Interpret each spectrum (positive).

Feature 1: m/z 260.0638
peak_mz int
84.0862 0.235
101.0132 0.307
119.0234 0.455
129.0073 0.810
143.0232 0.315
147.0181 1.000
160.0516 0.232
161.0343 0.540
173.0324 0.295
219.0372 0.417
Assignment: Unassigned. RT 0.3 min.

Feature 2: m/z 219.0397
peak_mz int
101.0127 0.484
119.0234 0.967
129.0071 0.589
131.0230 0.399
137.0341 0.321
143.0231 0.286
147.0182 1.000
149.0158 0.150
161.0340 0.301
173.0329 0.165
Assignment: Losses from the precursor: CH2O2 to 173.0329. RT 0.3 min.

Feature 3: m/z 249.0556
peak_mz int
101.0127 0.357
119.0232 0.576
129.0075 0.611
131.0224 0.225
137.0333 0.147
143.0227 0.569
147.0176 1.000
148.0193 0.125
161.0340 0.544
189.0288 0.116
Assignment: Ranked ion formulas (unconfirmed): C8H13N2O5S+ 0.15. RT 0.3 min.

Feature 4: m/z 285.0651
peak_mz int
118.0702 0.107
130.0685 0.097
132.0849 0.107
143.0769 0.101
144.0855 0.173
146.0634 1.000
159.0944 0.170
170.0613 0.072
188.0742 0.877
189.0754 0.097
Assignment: Ion formula probably C11H14N2O5P+. Some main peaks are unassigned, so the spectrum may be mixed. RT 1.2 min.

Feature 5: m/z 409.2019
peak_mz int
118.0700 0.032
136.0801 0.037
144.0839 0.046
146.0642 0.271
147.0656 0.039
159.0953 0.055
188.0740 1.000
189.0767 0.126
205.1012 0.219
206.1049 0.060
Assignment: Ranked ion formulas (unconfirmed): C17H33N2O7S+ 0.22. RT 2.0 min.

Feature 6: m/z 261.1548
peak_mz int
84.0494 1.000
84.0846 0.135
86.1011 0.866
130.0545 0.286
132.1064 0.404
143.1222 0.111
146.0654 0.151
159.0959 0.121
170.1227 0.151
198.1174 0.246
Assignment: Ion formula probably C10H21N4O4+. This spectrum alone may not be enough to confirm it. Some main peaks are unassigned, so the spectrum may be mixed. RT 2.3 min.

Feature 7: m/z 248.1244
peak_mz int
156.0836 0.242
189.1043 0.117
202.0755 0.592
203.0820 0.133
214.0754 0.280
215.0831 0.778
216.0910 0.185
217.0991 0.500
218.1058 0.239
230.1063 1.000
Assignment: Reads as metal adduct ion. RT 2.6 min.

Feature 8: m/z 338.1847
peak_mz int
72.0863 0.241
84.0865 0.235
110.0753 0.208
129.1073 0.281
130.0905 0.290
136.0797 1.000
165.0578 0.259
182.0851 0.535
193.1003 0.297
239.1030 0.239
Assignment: Not annotated. RT 2.6 min.

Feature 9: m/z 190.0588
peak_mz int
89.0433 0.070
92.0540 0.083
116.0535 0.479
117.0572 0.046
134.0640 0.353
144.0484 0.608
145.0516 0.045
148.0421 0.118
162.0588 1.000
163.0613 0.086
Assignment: Reads as aluminium adduct ion (AlC10H11O2+). RT 2.7 min.

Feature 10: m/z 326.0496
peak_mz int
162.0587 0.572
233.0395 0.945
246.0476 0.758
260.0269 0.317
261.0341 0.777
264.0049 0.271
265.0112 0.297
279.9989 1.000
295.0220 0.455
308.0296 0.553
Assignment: Ranked ion formulas (unconfirmed): C17H10ClFN3O+ 0.51. The first would be C17H9ClFN3O as [M+H]+. RT 2.8 min.

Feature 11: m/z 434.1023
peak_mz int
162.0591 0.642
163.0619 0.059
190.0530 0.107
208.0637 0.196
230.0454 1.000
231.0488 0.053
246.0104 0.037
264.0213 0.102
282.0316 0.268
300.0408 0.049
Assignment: Ranked ion formulas (unconfirmed): C19H20N3O7S+ 0.21. RT 2.8 min.

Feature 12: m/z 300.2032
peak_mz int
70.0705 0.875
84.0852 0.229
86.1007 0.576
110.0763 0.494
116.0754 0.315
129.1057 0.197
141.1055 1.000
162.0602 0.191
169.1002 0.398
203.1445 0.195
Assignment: Ion formula probably C13H26N5O3+. This spectrum alone may not be enough to confirm it. Some main peaks are unassigned, so the spectrum may be mixed. RT 2.8 min.

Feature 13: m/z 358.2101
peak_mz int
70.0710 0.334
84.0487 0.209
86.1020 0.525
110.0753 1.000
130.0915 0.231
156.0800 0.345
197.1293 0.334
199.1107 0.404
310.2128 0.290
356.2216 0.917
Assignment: Ion formula probably C18H29N3NaO3+. This ion alone may not settle the call. Some main peaks are unassigned, so the spectrum may be mixed. RT 2.9 min.

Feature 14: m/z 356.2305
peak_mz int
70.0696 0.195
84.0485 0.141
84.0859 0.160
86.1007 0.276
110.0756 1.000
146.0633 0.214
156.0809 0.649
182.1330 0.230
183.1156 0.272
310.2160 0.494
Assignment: Ion formula probably C15H34NO8+. This spectrum alone may not be enough to confirm it. Some main peaks are unassigned, so the spectrum may be mixed. RT 2.9 min.

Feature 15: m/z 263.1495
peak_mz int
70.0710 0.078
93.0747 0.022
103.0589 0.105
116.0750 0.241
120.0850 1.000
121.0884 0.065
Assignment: Ion formula probably C12H23O6+. This spectrum alone may not be enough to confirm it. Some main peaks are unassigned, so the spectrum may be mixed. RT 3.0 min.

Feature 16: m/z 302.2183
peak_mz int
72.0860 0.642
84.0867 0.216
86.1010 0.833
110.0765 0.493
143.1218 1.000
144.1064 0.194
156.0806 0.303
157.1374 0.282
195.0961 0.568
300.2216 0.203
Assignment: Not annotated. RT 3.0 min.

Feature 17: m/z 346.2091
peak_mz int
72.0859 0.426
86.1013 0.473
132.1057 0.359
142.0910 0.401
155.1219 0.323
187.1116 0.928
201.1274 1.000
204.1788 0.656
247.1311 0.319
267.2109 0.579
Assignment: Ion formula probably C14H28N5O5+. This spectrum alone may not be enough to confirm it. Some main peaks are unassigned, so the spectrum may be mixed. RT 3.1 min.

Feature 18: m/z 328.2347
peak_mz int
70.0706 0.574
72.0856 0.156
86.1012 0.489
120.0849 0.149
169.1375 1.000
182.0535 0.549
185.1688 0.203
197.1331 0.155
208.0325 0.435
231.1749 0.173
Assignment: Ion formula probably C14H34NO7+. This spectrum alone may not be enough to confirm it. Some main peaks are unassigned, so the spectrum may be mixed. RT 3.2 min.

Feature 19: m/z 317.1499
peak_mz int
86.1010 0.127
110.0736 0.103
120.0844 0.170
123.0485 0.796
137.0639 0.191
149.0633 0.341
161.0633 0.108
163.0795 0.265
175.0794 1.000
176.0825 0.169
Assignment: Ion formula probably C15H22N2NaO4+. This ion alone may not settle the call. Some main peaks are unassigned, so the spectrum may be mixed. RT 3.2 min.

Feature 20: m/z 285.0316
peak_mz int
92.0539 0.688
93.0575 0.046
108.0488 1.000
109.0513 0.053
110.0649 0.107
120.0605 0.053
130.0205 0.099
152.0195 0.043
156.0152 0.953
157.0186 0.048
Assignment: Ranked ion formulas (unconfirmed): C7H14N2O6PS+ 0.11. RT 3.5 min.

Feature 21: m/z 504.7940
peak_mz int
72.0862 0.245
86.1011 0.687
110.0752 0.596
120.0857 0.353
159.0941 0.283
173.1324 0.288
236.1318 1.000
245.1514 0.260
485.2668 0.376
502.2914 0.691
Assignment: No annotation. RT 3.7 min.

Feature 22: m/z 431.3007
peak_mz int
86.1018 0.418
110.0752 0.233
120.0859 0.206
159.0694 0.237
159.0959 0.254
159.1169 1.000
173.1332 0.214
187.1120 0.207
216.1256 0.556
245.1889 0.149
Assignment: Not annotated. RT 3.7 min.

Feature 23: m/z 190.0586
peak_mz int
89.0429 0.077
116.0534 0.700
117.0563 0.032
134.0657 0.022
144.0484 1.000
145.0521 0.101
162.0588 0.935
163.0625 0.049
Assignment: Reads as aluminium adduct ion (AlC10H11O2+). RT 3.7 min.

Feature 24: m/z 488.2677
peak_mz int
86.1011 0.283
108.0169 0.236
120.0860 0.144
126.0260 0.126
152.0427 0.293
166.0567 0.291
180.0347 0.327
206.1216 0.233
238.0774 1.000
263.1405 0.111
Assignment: Not annotated. RT 3.9 min.

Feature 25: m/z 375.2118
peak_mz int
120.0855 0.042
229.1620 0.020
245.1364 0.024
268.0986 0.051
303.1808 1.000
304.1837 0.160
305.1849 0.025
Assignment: Ranked ion formulas (unconfirmed): C21H31N2O2S+ 0.09. RT 3.9 min.

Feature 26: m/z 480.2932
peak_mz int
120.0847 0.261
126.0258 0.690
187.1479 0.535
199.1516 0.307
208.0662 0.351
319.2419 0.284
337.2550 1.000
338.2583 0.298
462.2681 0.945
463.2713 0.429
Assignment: Ion formula probably C26H42NO7+. This spectrum alone may not be enough to confirm it. RT 4.1 min.

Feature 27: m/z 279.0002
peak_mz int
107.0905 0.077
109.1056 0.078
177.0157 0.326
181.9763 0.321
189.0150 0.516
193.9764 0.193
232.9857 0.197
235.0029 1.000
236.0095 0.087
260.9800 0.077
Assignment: Reads as metal adduct ion. RT 4.2 min.

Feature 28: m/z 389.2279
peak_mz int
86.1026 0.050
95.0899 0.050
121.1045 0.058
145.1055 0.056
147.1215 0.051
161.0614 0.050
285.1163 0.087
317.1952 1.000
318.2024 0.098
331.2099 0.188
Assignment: Ranked ion formulas (unconfirmed): C22H33N2O2S+ 0.09. RT 4.3 min.

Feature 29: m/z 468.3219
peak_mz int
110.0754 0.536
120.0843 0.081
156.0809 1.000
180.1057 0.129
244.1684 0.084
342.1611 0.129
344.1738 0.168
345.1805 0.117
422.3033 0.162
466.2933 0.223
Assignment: Ion formula probably C28H42N3O3+. A better scan would help confirm this. RT 4.3 min.

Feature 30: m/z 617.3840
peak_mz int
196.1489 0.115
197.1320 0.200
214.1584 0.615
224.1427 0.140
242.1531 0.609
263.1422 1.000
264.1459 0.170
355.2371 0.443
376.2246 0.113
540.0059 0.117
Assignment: No annotation. RT 4.3 min.

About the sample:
Species: Mus musculus
Instrument: impact
Treatment: uninfected control
Material: feces
Health: healthy
Extract: 50% methanol
Time: day 21 post-infection
Method: LC-MS C18 positive ESI, maXis Impact
Infection phase: post
Latitude and longitude as deposited: 32.84 N, 117.26 W
